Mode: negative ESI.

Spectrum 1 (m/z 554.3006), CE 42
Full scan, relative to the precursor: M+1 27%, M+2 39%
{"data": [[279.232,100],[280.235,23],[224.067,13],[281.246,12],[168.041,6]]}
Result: No formula scored well. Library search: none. Eluted at 8.9 min.

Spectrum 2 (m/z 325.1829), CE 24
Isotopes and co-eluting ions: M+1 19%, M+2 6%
{"data": [[325.181,100,"C18H29O3S- (precursor)"],[197.026,21,"C9H9O3S-"],[183.010,10,"C8H7O3S-"],[198.033,9,"C9H10O3S-•"],[184.017,5],[149.094,5],[212.051,5],[199.018,4],[182.983,4],[236.292,3],[150.098,3],[306.976,2],[185.019,2],[211.037,2],[133.067,2],[218.979,2],[239.073,1,"C12H15O3S- loss of C6H14"],[170.984,1],[219.994,1],[224.996,1],[314.036,1],[284.993,1],[185.038,1],[170.003,1],[155.961,1],[111.006,1],[190.995,1],[183.974,1]]}
Result: Ion C18H29O3S-, likely [M-H]- of C18H30O3S; structure open. Eluted at 8.9 min.

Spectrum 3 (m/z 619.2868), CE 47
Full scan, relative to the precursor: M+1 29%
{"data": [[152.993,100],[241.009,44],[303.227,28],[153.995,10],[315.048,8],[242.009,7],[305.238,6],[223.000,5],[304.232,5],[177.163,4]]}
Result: Ion formula C29H48O12P-; adduct and structure open. A better scan would help confirm this. Much of the strong signal is not assigned to this ion. Eluted at 8.8 min.

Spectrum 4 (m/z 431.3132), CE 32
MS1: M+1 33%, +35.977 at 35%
{"data": [[331.225,100,"C21H31O3-"],[332.227,25],[332.179,8],[152.994,7],[431.319,6],[368.302,6],[352.981,5],[325.966,5],[224.997,5],[374.986,5],[332.972,4],[152.980,4],[296.978,4],[373.001,4]]}
Result: Tentative composition C27H43O4-. Eluted at 8.5 min.

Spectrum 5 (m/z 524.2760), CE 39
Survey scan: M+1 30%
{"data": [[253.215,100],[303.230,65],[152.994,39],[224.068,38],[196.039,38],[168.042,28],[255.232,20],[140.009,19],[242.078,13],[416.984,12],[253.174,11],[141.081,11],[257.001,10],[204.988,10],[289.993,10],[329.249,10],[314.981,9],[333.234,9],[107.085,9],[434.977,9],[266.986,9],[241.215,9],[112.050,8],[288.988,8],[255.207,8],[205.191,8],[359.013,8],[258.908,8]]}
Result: Fragments with one fitting formula: 112.050 C4H6N3O-, 107.085 C8H11-. No formula scored well. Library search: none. Eluted at 8.8 min.

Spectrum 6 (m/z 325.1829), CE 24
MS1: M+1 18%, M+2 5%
{"data": [[325.182,100,"C18H29O3S- (precursor)"],[197.026,38,"C9H9O3S-"],[198.033,19],[183.010,14,"C8H7O3S-"],[149.092,6],[211.043,4,"C10H11O3S-"],[199.032,4],[184.012,3],[183.988,3],[212.049,3],[133.062,3],[266.976,3],[281.214,2],[143.975,2],[169.996,2],[309.243,2],[175.110,2],[307.011,2],[150.078,2],[206.990,2],[128.034,2]]}
Result: Ion C18H29O3S-, likely [M-H]- of C18H30O3S; structure open. Eluted at 8.7 min.

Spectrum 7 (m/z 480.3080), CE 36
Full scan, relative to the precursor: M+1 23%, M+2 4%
{"data": [[255.231,100,"C16H31O2-"],[256.233,16],[224.067,7,"C7H15NO5P-"]]}
Result: Ion C23H47NO7P-, likely [M-H]- of C23H48NO7P; structure open. Likely class: Glycerophospholipids. Eluted at 8.7 min.
Structure candidates for C23H48NO7P [M-H]-, most likely first: CCCCCCCCCCCCCCCC(=O)OCC(O)COP(=O)(O)OCCN(C)C: 30%; none of these: 70%

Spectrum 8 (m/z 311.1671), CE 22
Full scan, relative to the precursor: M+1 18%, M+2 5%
{"data": [[311.167,100,"C17H27O3S- (precursor)"],[183.010,52,"C8H7O3S-"],[184.018,12,"C8H8O3S-•"],[119.048,8,"C8H7O-"],[149.091,4],[185.014,4],[208.980,4],[290.979,3],[198.036,3],[226.045,3],[270.093,3],[229.970,2],[218.983,2],[267.093,2]]}
Result: Ion C17H27O3S-, likely [M-H]- of C17H28O3S; structure open. Likely class: Benzene and substituted derivatives. A better scan would help confirm this. Eluted at 8.9 min.
Structure candidates for C17H28O3S [M-H]-, most likely first: 4-undecan-3-ylbenzenesulfonic acid, CCCCCCCCC(CC)c1ccc(S(=O)(=O)O)cc1: 12%; 4-undecan-6-ylbenzenesulfonic acid, CCCCCC(CCCCC)c1ccc(S(=O)(=O)O)cc1: 10%; C11-LAS, CCCCCCC(CCCC)c1ccc(S(=O)(=O)O)cc1: 6%; 4-undecan-2-ylbenzenesulfonic acid, CCCCCCCCCC(C)c1ccc(S(=O)(=O)O)cc1: 6%; none of these: 66%

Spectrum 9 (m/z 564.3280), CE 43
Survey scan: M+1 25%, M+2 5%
{"data": [[279.230,100,"C18H31O2-"],[280.234,26],[224.068,13,"C7H15NO5P-"],[279.180,10,"C13H27O6-"],[152.994,7,"C3H6O5P-"],[168.041,5,"C4H11NO4P-"]]}
Result: A weak lead: LPC 18:2, C26H50NO7P, [M+HCOO]-. Eluted at 8.7 min.

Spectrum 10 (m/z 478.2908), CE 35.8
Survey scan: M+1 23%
{"data": [[253.215,100,"C16H29O2-"],[253.179,19,"C15H25O3-"],[254.216,18],[168.042,15,"C4H11NO4P-"],[224.069,11],[255.224,6],[152.980,5],[255.189,5],[250.209,4]]}
Result: Tentative composition C23H45NO7P-. Likely class: Glycerophospholipids. Eluted at 8.3 min.

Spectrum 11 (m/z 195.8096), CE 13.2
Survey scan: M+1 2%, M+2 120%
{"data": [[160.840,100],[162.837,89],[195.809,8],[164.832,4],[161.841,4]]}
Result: Reads as inorganic or metal-containing ion. Eluted at 8.5 min.

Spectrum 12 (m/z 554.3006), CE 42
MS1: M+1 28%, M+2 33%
{"data": [[279.230,100,"C18H31O2-"],[280.235,20],[168.041,6],[224.067,4]]}
Result: A weak lead: LPC 18:2, C26H50NO7P, [M+Cl]-. A better scan would help confirm this. Eluted at 8.4 min.

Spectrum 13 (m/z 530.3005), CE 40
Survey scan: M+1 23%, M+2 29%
{"data": [[255.231,100,"C16H31O2-"],[256.234,18],[224.066,6,"C7H15NO5P-"],[253.215,5,"C16H29O2-"],[168.042,4]]}
Result: Likely the lipid LPC 16:0 (C24H50NO7P, [M+Cl]-). A better scan would help confirm this. Eluted at 8.6 min.

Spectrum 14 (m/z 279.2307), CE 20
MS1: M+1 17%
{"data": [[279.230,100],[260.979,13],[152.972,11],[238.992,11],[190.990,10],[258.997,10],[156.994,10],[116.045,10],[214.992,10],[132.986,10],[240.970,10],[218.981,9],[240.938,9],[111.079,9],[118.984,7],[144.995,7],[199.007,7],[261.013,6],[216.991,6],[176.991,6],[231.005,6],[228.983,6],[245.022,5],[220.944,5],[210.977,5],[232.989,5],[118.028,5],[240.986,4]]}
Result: Tentative composition C18H31O2-. Eluted at 8.8 min.

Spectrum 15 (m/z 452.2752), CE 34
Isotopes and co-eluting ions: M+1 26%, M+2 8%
{"data": [[227.199,100,"C14H27O2-"],[228.203,15],[224.068,13,"C7H15NO5P-"],[290.984,6],[304.947,5],[229.190,5],[366.946,5],[204.989,5,"C6H6O6P-"]]}
Result: Tentative composition C21H43NO7P-. Likely class: Glycerophospholipids. Eluted at 8.3 min.
Structure candidates for C21H44NO7P [M-H]-, most likely first: CCCCCCCCCCCCCC(=O)OCC(O)COP(=O)(O)OCCN(C)C: 20%; CCCCCCCCCCCCCC(=O)OCC(CO)OP(=O)(O)OCCN(C)C: 4%; none of these: 76%

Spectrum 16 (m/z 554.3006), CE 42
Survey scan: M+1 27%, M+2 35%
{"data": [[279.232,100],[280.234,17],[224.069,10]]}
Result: No formula scored well. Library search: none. Eluted at 8.7 min.

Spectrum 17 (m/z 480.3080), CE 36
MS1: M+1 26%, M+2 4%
{"data": [[255.232,100,"C16H31O2-"],[256.235,20],[224.066,6]]}
Result: Ion C23H47NO7P-, likely [M-H]- of C23H48NO7P; structure open. Likely class: Glycerophospholipids. Eluted at 8.9 min.
Structure candidates for C23H48NO7P [M-H]-, most likely first: CCCCCCCCCCCCCCCC(=O)OCC(O)COP(=O)(O)OCCN(C)C: 30%; none of these: 70%

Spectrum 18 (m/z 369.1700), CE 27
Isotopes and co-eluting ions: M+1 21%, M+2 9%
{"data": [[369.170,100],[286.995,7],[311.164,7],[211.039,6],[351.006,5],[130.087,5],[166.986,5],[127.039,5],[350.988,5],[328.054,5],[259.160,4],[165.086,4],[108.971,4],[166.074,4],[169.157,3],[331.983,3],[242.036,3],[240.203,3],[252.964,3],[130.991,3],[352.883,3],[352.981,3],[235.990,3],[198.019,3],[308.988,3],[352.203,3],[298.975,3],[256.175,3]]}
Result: Tentative composition C19H29O5S-. Another ion of the same compound would help confirm this. Eluted at 8.4 min.

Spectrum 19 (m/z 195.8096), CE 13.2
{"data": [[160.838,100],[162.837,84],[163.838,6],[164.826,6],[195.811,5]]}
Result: Reads as inorganic or metal-containing ion. Eluted at 8.7 min.

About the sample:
Species: Homo sapiens
Acquired on: Agilent 6550 QTOF
Study design: Case-control metabolomics of follicular fluid from women undergoing IVF, comparing women with unexplained infertility to controls whose male partners had abnormal semen parameters. Samples were analysed by HILIC and reversed-phase LC-MS/MS in positive and negative modes.
Preparation in this study: Chloroform-methanol (2:1) extraction split into aqueous and organic fractions, reconstituted in methanol-water with reserpine internal standard; HILIC and RPLC on Agilent 6550 Q-TOF, positive and negative ionization.
Sample metadata: method: RPLC negative mode; material: follicular fluid; fertility status: Control; sample source: Follicular fluid
Project: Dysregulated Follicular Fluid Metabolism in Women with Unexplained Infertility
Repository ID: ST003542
